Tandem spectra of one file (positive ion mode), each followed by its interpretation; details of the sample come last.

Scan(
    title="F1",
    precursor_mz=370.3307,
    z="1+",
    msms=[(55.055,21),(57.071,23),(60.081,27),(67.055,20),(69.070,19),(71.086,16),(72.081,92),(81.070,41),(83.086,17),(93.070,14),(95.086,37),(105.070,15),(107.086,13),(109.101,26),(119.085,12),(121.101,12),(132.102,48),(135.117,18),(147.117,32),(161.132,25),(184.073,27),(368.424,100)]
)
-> Composition C22H44NO3+; not identified further. It comes off at 3.5 min.
Peak assignments: m/z 161.132 C12H17+ | m/z 147.117 C11H15+ | m/z 135.117 C10H15+ | m/z 132.102 C6H14NO2+ | m/z 121.101 C9H13+ | m/z 119.085 C9H11+ | m/z 109.101 C8H13+ | m/z 107.086 C8H11+ | m/z 105.070 C8H9+ | m/z 95.086 C7H11+ | m/z 93.070 C7H9+ | m/z 83.086 C6H11+ | m/z 81.070 C6H9+ | m/z 72.081 C4H10N+ | m/z 71.086 C5H11+ | m/z 69.070 C5H9+ | m/z 67.055 C5H7+ | m/z 60.081 C3H10N+ | m/z 57.071 C4H9+ | m/z 55.055 C4H7+

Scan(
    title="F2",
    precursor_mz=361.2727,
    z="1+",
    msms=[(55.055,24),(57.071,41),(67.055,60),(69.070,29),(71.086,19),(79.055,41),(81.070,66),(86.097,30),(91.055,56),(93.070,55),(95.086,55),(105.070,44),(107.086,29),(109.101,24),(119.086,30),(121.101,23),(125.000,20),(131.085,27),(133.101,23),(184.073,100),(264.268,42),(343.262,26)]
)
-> By mass alone: 133.101 C10H13+, 131.085 C10H11+, 121.101 C9H13+, 119.086 C9H11+, 109.101 C8H13+, 107.086 C8H11+, 105.070 C8H9+, 95.086 C7H11+, 93.070 C7H9+, 91.055 C7H7+, 86.097 C5H12N+, 81.070 C6H9+, 79.055 C6H7+, 71.086 C5H11+, 69.070 C5H9+, 67.055 C5H7+, 57.071 C4H9+, 55.055 C4H7+. It comes off at 3.5 min.

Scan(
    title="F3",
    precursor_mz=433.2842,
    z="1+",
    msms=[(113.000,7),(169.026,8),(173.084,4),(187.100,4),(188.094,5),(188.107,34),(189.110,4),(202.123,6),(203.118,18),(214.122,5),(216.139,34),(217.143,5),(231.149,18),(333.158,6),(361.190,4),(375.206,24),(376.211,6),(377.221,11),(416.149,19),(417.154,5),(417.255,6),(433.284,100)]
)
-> [M+H]+ of C28H36N2O2, probably CCOc1ccc2c(c1)C(C)=CC(C)(C)N2c1cc(OCC)cc2c1NC(C)(C)C=C2C. Likely class: Quinolines and derivatives. It comes off at 3.5 min.
Chance of each structure for C28H36N2O2 [M+H]+: CCOc1ccc2c(c1)C(C)=CC(C)(C)N2c1cc(OCC)cc2c1NC(C)(C)C=C2C: 0.77 | none of these: 0.23
Peak assignments: m/z 433.284 C28H37N2O2+ (precursor) | m/z 417.255 C27H33N2O2+ loss of CH4 | m/z 377.221 C24H29N2O2+ loss of C4H8 | m/z 375.206 C24H27N2O2+ loss of C4H10 | m/z 361.190 C23H25N2O2+ loss of C5H12 | m/z 231.149 C14H19N2O+ | m/z 216.139 C14H18NO+ | m/z 214.122 C14H16NO+ | m/z 203.118 C12H15N2O+ | m/z 202.123 C13H16NO+ | m/z 188.107 C12H14NO+ | m/z 187.100 C12H13NO+• | m/z 173.084 C11H11NO+•

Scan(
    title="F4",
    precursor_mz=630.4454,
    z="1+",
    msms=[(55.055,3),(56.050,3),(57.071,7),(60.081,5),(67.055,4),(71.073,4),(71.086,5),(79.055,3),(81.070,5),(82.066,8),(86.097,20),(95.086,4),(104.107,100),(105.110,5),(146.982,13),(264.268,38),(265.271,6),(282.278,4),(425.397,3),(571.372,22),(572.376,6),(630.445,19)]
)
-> Tentatively the lipid LPC 24:0 (C32H66NO7P, [M+Na]+). It comes off at 3.5 min.
Peak assignments: m/z 630.445 C32H66NNaO7P+ (precursor) | m/z 571.372 C29H57NaO7P+ loss of C3H9N | m/z 146.982 C2H5NaO4P+ | m/z 104.107 C5H14NO+ | m/z 95.086 C7H11+ | m/z 86.097 C5H12N+ | m/z 82.066 C5H8N+ | m/z 81.070 C6H9+ | m/z 71.086 C5H11+ | m/z 67.055 C5H7+ | m/z 60.081 C3H10N+ | m/z 57.071 C4H9+

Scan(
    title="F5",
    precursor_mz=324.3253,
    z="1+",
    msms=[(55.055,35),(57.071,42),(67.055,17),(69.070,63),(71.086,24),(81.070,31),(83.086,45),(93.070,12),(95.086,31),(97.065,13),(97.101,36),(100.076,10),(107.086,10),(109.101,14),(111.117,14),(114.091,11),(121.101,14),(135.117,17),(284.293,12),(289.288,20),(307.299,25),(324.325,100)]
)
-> Likely the lipid FA 21:1 amide (C21H41NO, [M+H]+). It comes off at 3.5 min.
Peak assignments: m/z 324.325 C21H42NO+ (precursor) | m/z 307.299 C21H39O+ loss of NH3 | m/z 289.288 C21H37+ loss of H2O + NH3 | m/z 135.117 C10H15+ | m/z 121.101 C9H13+ | m/z 114.091 C6H12NO+ | m/z 111.117 C8H15+ | m/z 109.101 C8H13+ | m/z 107.086 C8H11+ | m/z 100.076 C5H10NO+ | m/z 97.101 C7H13+ | m/z 97.065 C6H9O+ | m/z 95.086 C7H11+ | m/z 93.070 C7H9+ | m/z 83.086 C6H11+ | m/z 81.070 C6H9+ | m/z 71.086 C5H11+ | m/z 69.070 C5H9+ | m/z 67.055 C5H7+ | m/z 57.071 C4H9+ | m/z 55.055 C4H7+

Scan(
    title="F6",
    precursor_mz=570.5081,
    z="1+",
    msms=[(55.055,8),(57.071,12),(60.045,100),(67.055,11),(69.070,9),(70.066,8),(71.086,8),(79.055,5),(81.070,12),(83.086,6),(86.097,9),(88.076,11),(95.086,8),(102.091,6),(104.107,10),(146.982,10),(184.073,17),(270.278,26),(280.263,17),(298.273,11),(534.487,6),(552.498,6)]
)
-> Likely the lipid Cer 34:1;O4 (C34H67NO5, [M+H]+). It comes off at 3.5 min.
Peak assignments: m/z 552.498 C34H66NO4+ loss of H2O | m/z 534.487 C34H64NO3+ loss of 2 H2O | m/z 298.273 C18H36NO2+ | m/z 280.263 C18H34NO+ | m/z 270.278 C17H36NO+ | m/z 184.073 C9H12O4+• | m/z 104.107 C5H14NO+ | m/z 102.091 C5H12NO+ | m/z 95.086 C7H11+ | m/z 88.076 C4H10NO+ | m/z 86.097 C5H12N+ | m/z 83.086 C6H11+ | m/z 81.070 C6H9+ | m/z 79.055 C6H7+ | m/z 71.086 C5H11+ | m/z 70.066 C4H8N+ | m/z 69.070 C5H9+ | m/z 67.055 C5H7+ | m/z 60.045 C2H6NO+ | m/z 57.071 C4H9+ | m/z 55.055 C4H7+

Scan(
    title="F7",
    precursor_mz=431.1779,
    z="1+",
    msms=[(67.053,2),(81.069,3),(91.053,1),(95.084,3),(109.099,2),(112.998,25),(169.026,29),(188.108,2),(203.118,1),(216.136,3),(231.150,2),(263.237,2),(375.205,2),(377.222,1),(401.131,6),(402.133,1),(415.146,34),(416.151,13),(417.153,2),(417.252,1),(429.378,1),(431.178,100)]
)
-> Ranked ion formulas (unconfirmed): C20H28N2NaO7+ 0.08. It comes off at 3.5 min.

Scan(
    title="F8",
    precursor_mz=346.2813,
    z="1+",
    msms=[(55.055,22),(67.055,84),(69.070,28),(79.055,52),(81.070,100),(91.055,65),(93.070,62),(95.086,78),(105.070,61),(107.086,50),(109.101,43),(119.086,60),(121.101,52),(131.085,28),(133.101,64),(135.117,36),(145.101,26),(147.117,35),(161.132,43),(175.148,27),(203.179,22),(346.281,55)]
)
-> Ion formula probably C23H37O2+. The selected precursor is its M+1 isotope peak. It comes off at 3.5 min.

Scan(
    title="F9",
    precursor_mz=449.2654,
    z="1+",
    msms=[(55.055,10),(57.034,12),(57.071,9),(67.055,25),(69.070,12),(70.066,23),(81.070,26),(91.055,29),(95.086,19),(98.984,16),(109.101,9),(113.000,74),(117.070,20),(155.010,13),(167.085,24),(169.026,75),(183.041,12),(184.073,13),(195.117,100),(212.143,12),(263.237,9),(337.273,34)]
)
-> By mass alone: 117.070 C9H9+, 109.101 C8H13+, 95.086 C7H11+, 91.055 C7H7+, 81.070 C6H9+, 70.066 C4H8N+, 69.070 C5H9+, 67.055 C5H7+, 57.071 C4H9+, 57.034 C3H5O+, 55.055 C4H7+. It comes off at 3.5 min.

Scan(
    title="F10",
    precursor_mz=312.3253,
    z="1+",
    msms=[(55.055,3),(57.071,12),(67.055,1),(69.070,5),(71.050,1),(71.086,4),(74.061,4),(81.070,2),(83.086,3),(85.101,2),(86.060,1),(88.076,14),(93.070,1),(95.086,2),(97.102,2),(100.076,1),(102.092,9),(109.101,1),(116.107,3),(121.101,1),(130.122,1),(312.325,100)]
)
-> Tentatively Icosanamide, CCCCCCCCCCCCCCCCCCCC(N)=O or a related isomer (C20H41NO, [M+H]+). Likely class: Fatty Acyls. It comes off at 3.5 min.
Chance of each structure for C20H41NO [M+H]+: Icosanamide, CCCCCCCCCCCCCCCCCCCC(N)=O: 0.35 | none of these: 0.65
Peak assignments: m/z 312.325 C20H42NO+ (precursor) | m/z 130.122 C7H16NO+ | m/z 121.101 C9H13+ | m/z 116.107 C6H14NO+ | m/z 109.101 C8H13+ | m/z 102.092 C5H12NO+ | m/z 100.076 C5H10NO+ | m/z 97.102 C7H13+ | m/z 95.086 C7H11+ | m/z 93.070 C7H9+ | m/z 88.076 C4H10NO+ | m/z 86.060 C4H8NO+ | m/z 85.101 C6H13+ | m/z 83.086 C6H11+ | m/z 81.070 C6H9+ | m/z 74.061 C3H8NO+ | m/z 71.086 C5H11+ | m/z 71.050 C4H7O+ | m/z 69.070 C5H9+ | m/z 67.055 C5H7+ | m/z 57.071 C4H9+ | m/z 55.055 C4H7+

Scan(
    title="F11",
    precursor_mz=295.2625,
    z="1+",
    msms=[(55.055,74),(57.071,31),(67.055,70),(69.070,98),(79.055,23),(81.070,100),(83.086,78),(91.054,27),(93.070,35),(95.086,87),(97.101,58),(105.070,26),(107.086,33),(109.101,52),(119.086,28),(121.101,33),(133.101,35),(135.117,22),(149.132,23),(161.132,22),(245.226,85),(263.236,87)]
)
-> Tentatively the lipid FA 18:1;O methyl ester (C19H36O3, [M+H-H2O]+). It comes off at 3.5 min.
Peak assignments: m/z 263.236 C18H31O+ loss of CH4O | m/z 245.226 C18H29+ loss of CH6O2 | m/z 161.132 C12H17+ | m/z 149.132 C11H17+ | m/z 135.117 C10H15+ | m/z 133.101 C10H13+ | m/z 121.101 C9H13+ | m/z 119.086 C9H11+ | m/z 109.101 C8H13+ | m/z 107.086 C8H11+ | m/z 105.070 C8H9+ | m/z 97.101 C7H13+ | m/z 95.086 C7H11+ | m/z 93.070 C7H9+ | m/z 91.054 C7H7+ | m/z 83.086 C6H11+ | m/z 81.070 C6H9+ | m/z 79.055 C6H7+ | m/z 69.070 C5H9+ | m/z 67.055 C5H7+ | m/z 57.071 C4H9+ | m/z 55.055 C4H7+

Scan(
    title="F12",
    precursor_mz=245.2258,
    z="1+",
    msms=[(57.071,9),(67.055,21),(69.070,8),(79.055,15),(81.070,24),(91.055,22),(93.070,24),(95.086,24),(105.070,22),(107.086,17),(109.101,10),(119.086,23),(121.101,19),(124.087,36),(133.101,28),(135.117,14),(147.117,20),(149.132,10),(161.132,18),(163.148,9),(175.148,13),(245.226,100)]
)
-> By mass alone: 163.148 C12H19+, 161.132 C12H17+, 149.132 C11H17+, 147.117 C11H15+, 135.117 C10H15+, 133.101 C10H13+, 121.101 C9H13+, 119.086 C9H11+, 109.101 C8H13+, 107.086 C8H11+, 105.070 C8H9+, 95.086 C7H11+, 93.070 C7H9+, 91.055 C7H7+, 81.070 C6H9+, 79.055 C6H7+, 69.070 C5H9+, 67.055 C5H7+, 57.071 C4H9+. It comes off at 3.5 min.

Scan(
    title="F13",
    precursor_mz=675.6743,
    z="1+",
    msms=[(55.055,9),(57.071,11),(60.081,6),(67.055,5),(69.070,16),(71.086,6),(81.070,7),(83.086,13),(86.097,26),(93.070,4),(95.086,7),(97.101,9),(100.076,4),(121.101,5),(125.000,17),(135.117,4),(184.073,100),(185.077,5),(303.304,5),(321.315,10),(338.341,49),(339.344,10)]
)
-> By mass alone: 97.101 C7H13+, 95.086 C7H11+, 86.097 C5H12N+, 83.086 C6H11+, 81.070 C6H9+, 71.086 C5H11+, 69.070 C5H9+, 60.081 C3H10N+, 57.071 C4H9+, 55.055 C4H7+. It comes off at 3.6 min.

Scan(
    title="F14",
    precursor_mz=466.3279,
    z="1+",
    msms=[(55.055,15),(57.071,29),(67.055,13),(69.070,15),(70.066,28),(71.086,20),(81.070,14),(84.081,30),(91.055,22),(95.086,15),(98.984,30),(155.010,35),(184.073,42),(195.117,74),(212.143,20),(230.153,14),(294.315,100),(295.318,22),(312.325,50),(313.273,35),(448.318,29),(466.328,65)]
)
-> Tentatively the lipid LPE O-18:1 (C23H48NO6P, [M+H]+). It comes off at 3.6 min.
Peak assignments: m/z 466.328 C23H49NO6P+ (precursor) | m/z 448.318 C23H47NO5P+ loss of H2O | m/z 313.273 C19H37O3+ | m/z 312.325 C20H42NO+ | m/z 294.315 C20H40N+ | m/z 230.153 C15H20NO+ | m/z 212.143 C15H18N+ | m/z 195.117 C15H15+ | m/z 184.073 C5H15NO4P+ | m/z 155.010 C3H8O5P+ | m/z 98.984 H4O4P+ | m/z 95.086 C7H11+ | m/z 91.055 C7H7+ | m/z 84.081 C5H10N+ | m/z 81.070 C6H9+ | m/z 71.086 C5H11+ | m/z 70.066 C4H8N+ | m/z 69.070 C5H9+ | m/z 67.055 C5H7+ | m/z 57.071 C4H9+ | m/z 55.055 C4H7+

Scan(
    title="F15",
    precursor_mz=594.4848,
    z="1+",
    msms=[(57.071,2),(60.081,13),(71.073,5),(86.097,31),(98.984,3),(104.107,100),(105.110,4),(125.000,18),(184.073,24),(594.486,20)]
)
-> Likely the lipid LPC O-24:0 (C32H68NO6P, [M+H]+). It comes off at 3.6 min.
Peak assignments: m/z 594.486 C32H69NO6P+ (precursor) | m/z 184.073 C5H15NO4P+ | m/z 125.000 C2H6O4P+ | m/z 104.107 C5H14NO+ | m/z 86.097 C5H12N+ | m/z 60.081 C3H10N+

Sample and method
Organism or sample type: Mus musculus
Instrument: Q Exactive Plus
Method: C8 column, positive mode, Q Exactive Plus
Time: 17 days after infection
Strain: C3H/HeJ
Material: oesophagus
Health: acute Chagas disease
Treatment: infected, vehicle (water)
Title: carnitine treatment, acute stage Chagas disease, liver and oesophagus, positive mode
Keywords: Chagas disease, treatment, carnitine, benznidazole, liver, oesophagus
